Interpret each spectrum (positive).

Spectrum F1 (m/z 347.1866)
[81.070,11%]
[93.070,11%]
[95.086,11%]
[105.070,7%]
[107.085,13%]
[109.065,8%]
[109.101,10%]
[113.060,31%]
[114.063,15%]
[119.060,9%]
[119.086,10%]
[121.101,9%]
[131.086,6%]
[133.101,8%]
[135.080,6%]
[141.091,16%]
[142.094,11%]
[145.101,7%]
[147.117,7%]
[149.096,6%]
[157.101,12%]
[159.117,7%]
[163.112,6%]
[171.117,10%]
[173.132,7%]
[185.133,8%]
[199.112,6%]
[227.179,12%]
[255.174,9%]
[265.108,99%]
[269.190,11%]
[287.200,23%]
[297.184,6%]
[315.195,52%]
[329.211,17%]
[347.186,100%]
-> Tentative composition C20H27O5+. Observed at 615 s.

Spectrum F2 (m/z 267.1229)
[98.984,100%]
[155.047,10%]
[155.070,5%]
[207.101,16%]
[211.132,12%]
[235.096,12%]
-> Tentative composition C14H19O5+. Much of the strong signal is not assigned to this ion. Observed at 617 s.

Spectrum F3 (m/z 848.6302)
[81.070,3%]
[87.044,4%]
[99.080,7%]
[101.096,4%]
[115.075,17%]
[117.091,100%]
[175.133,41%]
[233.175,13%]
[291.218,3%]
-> Likely CC(O)COC(C)COC(C)COC(C)COC(C)COC(C)COC(C)COC(C)COC(C)COC(C)COC(C)COC(C)COC(C)COC(C)CO (C42H86O15, [M+NH4]+). Class: Organooxygen compounds. Estimated probability 0.78. Observed at 619 s.
Peak formulas, by exact mass: 233.175 = C12H25O4+; 175.133 = C9H19O3+; 117.091 = C6H13O2+; 115.075 = C6H11O2+; 99.080 = C6H11O+
Ranked candidates for C42H86O15 [M+NH4]+: CC(O)COC(C)COC(C)COC(C)COC(C)COC(C)COC(C)COC(C)COC(C)COC(C)COC(C)COC(C)COC(C)COC(C)CO (0.78); none of these (0.22)

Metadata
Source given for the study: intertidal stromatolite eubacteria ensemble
Acquired on: Q Exactive
Preparation in this study: Water filtered, solid-phase extracted (PPL), eluted with methanol; reverse-phase C18 LC-MS on Q Exactive, positive electrospray.
This injection: material: pool water (dissolved organic matter); site: S1; extract: methanol (100%); method: C18 reverse phase, positive ESI, Q Exactive; setting: stromatolite barrage pool
Project: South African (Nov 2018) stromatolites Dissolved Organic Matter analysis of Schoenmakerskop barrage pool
